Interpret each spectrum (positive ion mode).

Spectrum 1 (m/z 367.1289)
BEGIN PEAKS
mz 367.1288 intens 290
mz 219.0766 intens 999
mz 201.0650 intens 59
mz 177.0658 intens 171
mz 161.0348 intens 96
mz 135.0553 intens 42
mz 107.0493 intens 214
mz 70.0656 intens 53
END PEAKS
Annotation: Formula candidates: C20H19N2O5+ 0.84. The first would be C20H18N2O5 as [M+H]+. Under C20H19N2O5+: fragments: 219.0766 C11H11N2O3+, 201.0650 C11H9N2O2+, 177.0658 C9H9N2O2+, 161.0348 C8H5N2O2+, 135.0553 C7H7N2O+, 107.0493 C7H7O+, 70.0656 C4H8N+. RT = 372 s

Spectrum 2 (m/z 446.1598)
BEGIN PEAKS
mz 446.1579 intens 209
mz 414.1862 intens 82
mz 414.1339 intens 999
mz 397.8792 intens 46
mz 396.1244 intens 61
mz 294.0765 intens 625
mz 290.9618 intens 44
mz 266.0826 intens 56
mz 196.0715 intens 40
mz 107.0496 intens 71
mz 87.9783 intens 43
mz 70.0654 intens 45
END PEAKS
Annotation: Tentative composition C26H24NO6+. RT = 430 s.
Peaks: 70.0654 = C4H8N+ | 107.0496 = C7H7O+ | 294.0765 = C17H12NO4+ | 396.1244 = C25H18NO4+ (loss of CH6O2) | 414.1339 = C25H20NO5+ (loss of CH4O) | 446.1579 = precursor

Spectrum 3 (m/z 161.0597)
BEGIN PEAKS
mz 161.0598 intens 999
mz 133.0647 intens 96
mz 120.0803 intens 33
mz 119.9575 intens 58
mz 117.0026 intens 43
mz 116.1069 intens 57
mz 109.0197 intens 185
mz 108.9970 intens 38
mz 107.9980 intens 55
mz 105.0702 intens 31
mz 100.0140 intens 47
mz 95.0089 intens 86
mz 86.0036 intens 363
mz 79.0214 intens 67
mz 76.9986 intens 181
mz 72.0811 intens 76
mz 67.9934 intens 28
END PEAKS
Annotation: Tentative composition C10H9O2+. This spectrum alone may not be enough to confirm it. RT = 456 s

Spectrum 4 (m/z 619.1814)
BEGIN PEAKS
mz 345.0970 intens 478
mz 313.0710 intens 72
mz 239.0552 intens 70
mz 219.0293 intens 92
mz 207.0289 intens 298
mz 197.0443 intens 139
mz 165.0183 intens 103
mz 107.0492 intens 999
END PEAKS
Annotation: Likely formula C33H30O12 ([M+H]+, ion C33H31O12+). RT = 590 s.
Peaks: 107.0492 = C7H7O+ | 165.0183 = C8H5O4+ | 197.0443 = C9H9O5+ | 207.0289 = C10H7O5+ | 219.0293 = C11H7O5+ | 239.0552 = C11H11O6+ | 313.0710 = C17H13O6+ | 345.0970 = C18H17O7+

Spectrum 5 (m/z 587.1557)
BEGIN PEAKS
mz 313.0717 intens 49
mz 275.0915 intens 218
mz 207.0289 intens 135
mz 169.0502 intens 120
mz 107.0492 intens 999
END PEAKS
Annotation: Tentative composition C32H27O11+. RT = 599 s.
Peaks: 107.0492 = C7H7O+ | 169.0502 = C8H9O4+ | 207.0289 = C10H7O5+ | 275.0915 = C15H15O5+ | 313.0717 = C17H13O6+

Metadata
Acquired on: Q Exactive
Preparation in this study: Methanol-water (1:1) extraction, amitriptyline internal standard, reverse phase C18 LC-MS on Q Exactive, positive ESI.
Sample metadata: medium: diluted BHI; run type: medium control; extract: methanol-water (1:1); time: 0 h; setting: anaerobic; method: C18 reverse phase, positive ESI, Q Exactive; treatment: phloretin
Data set: Bacteroides thetaiotaomicron
